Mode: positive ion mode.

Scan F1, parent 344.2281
89.0598 100 C4H9O2+
133.0860 72 C6H13O3+
177.1124 15 C8H17O4+
195.1228 15 C8H19O5+
256.1013 11
283.1255 12
284.1332 11
298.1111 19
298.1476 21
309.1001 10
311.1194 15
327.1145 11
327.2012 42 C14H31O8+ loss of NH3
329.1303 17
-> Tentatively heptaethylene glycol, OCCOCCOCCOCCOCCOCCOCCO (C14H30O8, [M+NH4]+). Class: Organooxygen compounds. Estimated probability 0.62. tR 68 s.
Structure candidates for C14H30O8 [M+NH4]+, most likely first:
- heptaethylene glycol, OCCOCCOCCOCCOCCOCCOCCO: 62%
- other: 38%

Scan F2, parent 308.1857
83.0493 4 C5H7O+
85.0285 2 C4H5O2+
99.0443 2 C5H7O2+
111.0441 4 C6H7O2+
123.1043 5
128.0705 2 C6H10NO2+
129.0550 3 C6H9O3+
138.0553 2 C7H8NO2+
146.0813 2 C6H12NO3+
148.0968 2 C6H14NO3+
276.1439 4
290.1096 2
291.1339 6
308.1857 100 C17H26NO4+ precursor
-> Composition C17H26NO4+; not identified further. A better scan would help confirm this. Estimated probability 0.97. tR 69 s.

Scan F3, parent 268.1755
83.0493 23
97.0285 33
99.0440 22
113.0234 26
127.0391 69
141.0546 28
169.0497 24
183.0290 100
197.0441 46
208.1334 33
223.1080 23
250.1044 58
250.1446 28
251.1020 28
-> Ion formula probably C11H26NO6+. This spectrum alone may not be enough to confirm it. tR 72 s.

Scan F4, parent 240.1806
89.0598 49 C4H9O2+
99.0441 4 C5H7O2+
107.0703 4 C4H11O3+ (piece *OCCOCCO)
133.0860 31
151.0966 5 C6H15O4+ (piece *OCCOCCOCCO)
177.1122 6 C8H17O4+ loss of C2H9NO
195.1228 100 C8H19O5+ loss of C2H7N
-> [M+NH4]+ of C10H22O5, probably 3,6,9,12-Tetraoxatetradecan-1-ol, CCOCCOCCOCCOCCO. Class: Organooxygen compounds. Estimated probability 0.72. tR 72 s.
Structure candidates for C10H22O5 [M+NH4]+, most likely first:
- 3,6,9,12-Tetraoxatetradecan-1-ol, CCOCCOCCOCCOCCO: 72%
- other: 28%

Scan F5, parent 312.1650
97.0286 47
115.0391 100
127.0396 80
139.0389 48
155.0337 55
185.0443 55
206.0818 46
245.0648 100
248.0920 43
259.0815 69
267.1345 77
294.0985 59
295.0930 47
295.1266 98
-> Ion formula probably C12H26NO8+. This ion alone may not settle the call. tR 86 s.

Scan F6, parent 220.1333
82.0653 7 C5H8N+
83.0493 10 C5H7O+
84.0446 12 C4H6NO+
86.0603 4 C4H8NO+
98.0601 4 C5H8NO+
110.0601 10 C6H8NO+
111.0441 37 C6H7O2+
112.0757 5 C6H10NO+
126.0551 20 C6H8NO2+ loss of C7H10
128.0707 61 C6H10NO2+ loss of C7H8
152.0706 8 C8H10NO2+ loss of C5H8
170.0813 78
188.0919 15
220.1334 100 C13H18NO2+ precursor
-> C13H18NO2+; most likely C13H17NO2 as [M+H]+. No structure assigned. Estimated probability 0.79. tR 87 s.

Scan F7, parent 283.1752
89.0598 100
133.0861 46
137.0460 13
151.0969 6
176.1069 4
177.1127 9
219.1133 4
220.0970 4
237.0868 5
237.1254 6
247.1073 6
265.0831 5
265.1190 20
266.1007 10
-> Candidate ion formulas, none certain: C12H27O7+ (score 0.63, explains 40%). The first would be C12H26O7 as [M+H]+. Assuming C12H27O7+: assigned ions: 177.1127 C8H17O4+, 151.0969 C6H15O4+, 133.0861 C6H13O3+, 89.0598 C4H9O2+. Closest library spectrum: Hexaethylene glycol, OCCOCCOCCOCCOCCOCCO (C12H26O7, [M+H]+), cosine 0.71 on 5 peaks; too weak to name it. tR 87 s.

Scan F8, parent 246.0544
84.0444 16 C4H6NO+
85.0286 37 C4H5O2+
98.0600 19 C5H8NO+
99.0443 26 C5H7O2+
102.0548 16 C4H8NO2+
111.0440 24 C6H7O2+
138.1026 28 C7H12N3+
166.0857 24
168.0653 17 C8H10NO3+ loss of H2N2OS
200.0491 56 C7H10N3O2S+ loss of CH2O2
211.0965 17
212.0916 20
228.1234 19
246.0561 100 C8H12N3O4S+ precursor
-> Ion formula probably C8H12N3O4S+. A better scan would help confirm this. Estimated probability 0.88. tR 92 s.

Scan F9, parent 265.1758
83.0494 3
84.0445 6 C4H6NO+
110.0602 4 C6H8NO+
111.0441 15 C6H7O2+
126.0550 23 C6H8NO2+
128.0707 33 C6H10NO2+
152.0707 5 C8H10NO2+
170.0813 100 C8H12NO3+ loss of C3H13NO2
188.0918 71 C8H14NO4+ loss of C3H11NO
219.1135 4
220.1177 9 C9H18NO5+ loss of C2H7N
247.1085 11
-> C11H25N2O5+; most likely C11H21NO5 as [M+NH4]+. No structure assigned. Estimated probability 0.84. tR 92 s.

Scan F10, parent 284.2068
89.0598 63 C4H9O2+
90.0632 3
127.0389 4 C6H7O3+
133.0860 56 C6H13O3+
151.0965 6 C6H15O4+
177.1127 7
195.1235 5 C8H19O5+ loss of C4H11NO
199.0608 6
220.0970 4
224.0919 4
238.1065 6
239.1492 100 C10H23O6+ loss of C2H7N
266.1021 4
267.1319 4
-> Tentatively 3,6,9,12,15-Pentaoxaheptadecan-1-ol, CCOCCOCCOCCOCCOCCO (C12H26O6, [M+NH4]+). Class: Organooxygen compounds. Estimated probability 0.52. tR 94 s.
Structure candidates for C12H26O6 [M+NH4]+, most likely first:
- 3,6,9,12,15-Pentaoxaheptadecan-1-ol, CCOCCOCCOCCOCCOCCO: 52%
- other: 48%

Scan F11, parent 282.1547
83.0493 22 C5H7O+
111.0441 41 C6H7O2+
149.0963 22 C10H13O+
151.0754 38 C9H11O2+
169.0501 19 C8H9O4+
179.0699 24 C10H11O3+
197.0446 23
197.0809 100 C10H13O4+ loss of CH11NO3
215.0559 36
215.0912 39 C10H15O5+ loss of CH9NO2
229.0707 29
236.1278 30
264.1248 21
265.1178 29
-> Ion formula probably C11H24NO7+. Estimated probability 0.76. tR 95 s.

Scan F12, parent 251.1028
117.0910 4
128.0705 7 C6H10NO2+
132.0656 6 C5H10NO3+
135.0475 36
142.0497 4 C6H8NO3+
146.0813 9 C6H12NO3+
156.0655 11 C7H10NO3+ loss of C5H5NO
161.1074 12 C10H13N2+ loss of C2H2O4
174.0763 12 C7H12NO4+ loss of C5H3N
188.0918 14
189.1021 9 C11H13N2O+ loss of CH2O3
233.0927 15 C12H13N2O3+ loss of H2O
233.1291 5
251.1028 100 C12H15N2O4+ precursor
-> Composition C12H15N2O4+; not identified further. Estimated probability 0.99. tR 96 s.

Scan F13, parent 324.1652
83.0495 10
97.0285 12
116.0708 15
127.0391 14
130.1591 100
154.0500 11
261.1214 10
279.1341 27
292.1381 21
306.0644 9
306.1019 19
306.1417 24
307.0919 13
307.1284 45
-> Neutral losses: CH4O to 292.1381. By mass alone: 130.1591 C8H20N+, 116.0708 C5H10NO2+, 97.0285 C5H5O2+, 83.0495 C5H7O+. tR 97 s.

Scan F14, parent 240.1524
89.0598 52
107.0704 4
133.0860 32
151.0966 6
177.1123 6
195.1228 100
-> [M+H]+ of C10H22O6, probably pentaethylene glycol, OCCOCCOCCOCCOCCO. Class: Organooxygen compounds. The selected precursor is its M+1 isotope peak. Estimated probability 0.82. tR 99 s.

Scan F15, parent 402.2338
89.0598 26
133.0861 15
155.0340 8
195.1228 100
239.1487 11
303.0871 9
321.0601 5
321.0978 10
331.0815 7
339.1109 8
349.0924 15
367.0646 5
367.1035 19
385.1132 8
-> By mass alone: 155.0340 C7H7O4+, 133.0861 C6H13O3+, 89.0598 C4H9O2+. Candidate ion formulas, none certain: C16H36NO10+ (score 0.11, explains 52%). tR 100 s.

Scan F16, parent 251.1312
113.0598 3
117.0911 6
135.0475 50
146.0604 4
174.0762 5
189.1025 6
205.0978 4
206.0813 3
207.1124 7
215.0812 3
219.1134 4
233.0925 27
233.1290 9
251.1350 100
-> By mass alone: 117.0911 C6H13O2+. tR 101 s.

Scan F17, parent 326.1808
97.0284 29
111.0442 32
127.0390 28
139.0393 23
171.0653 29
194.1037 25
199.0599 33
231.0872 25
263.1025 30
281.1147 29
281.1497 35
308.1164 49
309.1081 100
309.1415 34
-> Ion formula probably C13H28NO8+. This spectrum alone may not be enough to confirm it. tR 104 s.

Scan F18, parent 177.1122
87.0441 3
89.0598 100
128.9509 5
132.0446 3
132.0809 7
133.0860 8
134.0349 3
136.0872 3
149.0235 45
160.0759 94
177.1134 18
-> Composition C8H17O4+; not identified further. tR 108 s.

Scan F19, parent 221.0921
111.0441 4 C6H7O2+
112.0476 3
129.0745 4
130.0653 17 C9H8N+ loss of C2H5NO3
132.0444 7 C8H6NO+ loss of C3H7NO2
157.0762 10 C10H9N2+ loss of CH2O2 + H2O
158.0602 33 C10H8NO+ loss of CH5NO2
171.0848 9
175.0868 100 C10H11N2O+ loss of CH2O2
177.1026 6 C10H13N2O+ loss of CO2
203.0818 8 C11H11N2O2+ loss of H2O
203.1189 5
204.0653 5 C11H10NO3+ loss of NH3
221.0926 52 C11H13N2O3+ precursor
-> Tentatively Oxindolylalanine, NC(CC1C(=O)Nc2ccccc21)C(=O)O (C11H12N2O3, [M+H]+). Estimated probability 0.62. tR 109 s.
Structure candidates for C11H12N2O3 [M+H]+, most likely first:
- Oxindolylalanine, NC(CC1C(=O)Nc2ccccc21)C(=O)O: 62%
- O=C(O)C1CC2c3ccccc3NOC2N1: 4%
- 2-(3-amino-2-oxo-3,4-dihydro-1H-quinolin-4-yl)acetic acid, NC1C(=O)Nc2ccccc2C1CC(=O)O: 4%
- O=C(O)C1CC2(O)c3ccccc3NC2N1: 3%
- other: 27%

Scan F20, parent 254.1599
75.0443 21 C3H7O2+
85.0286 24 C4H5O2+
87.0442 100 C4H7O2+
99.0440 23 C5H7O2+
103.0389 22 C4H7O3+
127.0391 33 C6H7O3+
155.0340 68
163.0965 35 C7H15O4+ loss of C3H9NO2
169.0498 40
173.0446 23
187.0604 44
205.0711 22
209.1018 43 C8H17O6+ loss of C2H7N
236.0907 44
-> C10H24NO6+; most likely C10H20O6 as [M+NH4]+. No structure assigned. A better scan would help confirm this. Estimated probability 0.74. tR 111 s.

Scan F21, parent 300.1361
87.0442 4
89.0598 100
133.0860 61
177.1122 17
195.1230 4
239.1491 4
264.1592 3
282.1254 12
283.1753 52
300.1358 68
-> Neutral losses: H2O to 282.1254. By mass alone: 133.0860 C6H13O3+, 89.0598 C4H9O2+. tR 112 s.

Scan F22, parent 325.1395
140.0704 9 C7H10NO2+
168.0656 9 C8H10NO3+
261.1232 7 C14H17N2O3+ loss of CH2O2 + H2O
262.1062 9
265.1193 7 C13H17N2O4+ loss of C2H4O2
279.0975 7 C13H15N2O5+ loss of C2H6O
279.1337 11 C14H19N2O4+ loss of CH2O2
280.1190 7 C14H18NO5+ loss of CH3NO
289.1176 12 C15H17N2O4+ loss of 2 H2O
293.1138 8 C14H17N2O5+ loss of CH4O
307.0923 16
307.1288 44 C15H19N2O5+ loss of H2O
308.1161 21
325.1405 100 C15H21N2O6+ precursor
-> C15H21N2O6+; most likely C15H20N2O6 as [M+H]+. No structure assigned. Estimated probability 0.77. tR 115 s.

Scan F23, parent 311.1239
247.1106 12
248.0910 11 C13H14NO4+ loss of CH5NO2
249.1247 12
250.1069 11 C13H16NO4+ loss of CH3NO2
265.1185 22 C13H17N2O4+ loss of CH2O2
266.1011 13
275.1017 15
276.0866 11 C14H14NO5+ loss of H2O + NH3
279.0981 11 C13H15N2O5+ loss of CH4O
293.1133 67 C14H17N2O5+ loss of H2O
293.1492 24
294.0977 23 C14H16NO6+ loss of NH3
294.1364 14
311.1236 100 C14H19N2O6+ precursor
-> C14H19N2O6+; most likely C14H18N2O6 as [M+H]+. No structure assigned. Estimated probability 0.86. tR 122 s.

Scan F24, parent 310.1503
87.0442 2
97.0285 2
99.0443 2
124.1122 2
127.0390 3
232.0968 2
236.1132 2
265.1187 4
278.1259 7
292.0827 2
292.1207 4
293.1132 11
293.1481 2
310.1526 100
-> Reads as metal adduct ion. Estimated probability 0.57. tR 125 s.

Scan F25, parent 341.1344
234.1128 12 C13H16NO3+
260.0920 13 C14H14NO4+ loss of CH7NO3
261.1313 100
277.1174 20
278.1032 22 C14H16NO5+ loss of CH5NO2
279.1331 12 C14H19N2O4+ loss of CH2O3
295.1304 18
296.1110 19
296.1580 13
305.1120 22
306.0983 26 C15H16NO6+ loss of H2O + NH3
323.1241 61 C15H19N2O6+ loss of H2O
324.1078 43 C15H18NO7+ loss of NH3
341.1354 75 C15H21N2O7+ precursor
-> Composition C15H21N2O7+; not identified further. Estimated probability 0.99. tR 126 s.

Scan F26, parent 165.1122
89.0598 37 C4H9O2+ loss of C3H8O2
103.0754 100 C5H11O2+ (piece *CCOCCOC)
133.0859 5 C6H13O3+ loss of CH4O
138.0549 3
-> [M+H]+ of C7H16O4, probably Triethylene glycol monomethyl ether, COCCOCCOCCO. Class: Organooxygen compounds. Estimated probability 0.75. tR 128 s.
Structure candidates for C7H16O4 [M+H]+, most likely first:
- Triethylene glycol monomethyl ether, COCCOCCOCCO: 75%
- other: 25%

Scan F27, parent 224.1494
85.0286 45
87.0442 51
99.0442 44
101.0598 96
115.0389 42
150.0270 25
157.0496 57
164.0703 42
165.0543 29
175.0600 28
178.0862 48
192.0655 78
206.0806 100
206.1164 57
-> Ion formula probably C9H22NO5+. This spectrum alone may not be enough to confirm it. tR 128 s.

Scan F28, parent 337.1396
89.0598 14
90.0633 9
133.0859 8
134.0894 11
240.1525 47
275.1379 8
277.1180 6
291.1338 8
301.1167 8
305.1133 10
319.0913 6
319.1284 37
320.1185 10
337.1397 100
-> Composition C16H21N2O6+; not identified further. tR 129 s.

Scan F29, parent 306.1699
96.0808 14 C6H10N+
179.0704 2 C10H11O3+
225.0753 2
228.1385 3 C15H18NO+ loss of C2H6O3
243.0863 2
243.1349 4
253.1069 2
256.1339 3 C16H18NO2+ loss of CH6O2
271.0818 2
271.1170 2
274.1445 13 C16H20NO3+ loss of CH4O
288.1280 2
288.1636 3
306.1701 100 C17H24NO4+ precursor
-> [M+H]+ of C17H23NO4; a weak lead is COC1CC=C2CCN3CCCC4(O)COC(=O)C=C4C23C1 or something close to it. Estimated probability 0.50. tR 133 s.
Structure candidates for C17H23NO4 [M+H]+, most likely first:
- COC1CC=C2CCN3CCCC4(O)COC(=O)C=C4C23C1: 18%
- other: 82%

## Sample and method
Source given for the study: Ocean Environmental Samples
Acquired on: Q Exactive
Sample: method: Q Exactive LC-MS
Data set: 220420 PlumesBlooms EnvMetabOrbi
MassIVE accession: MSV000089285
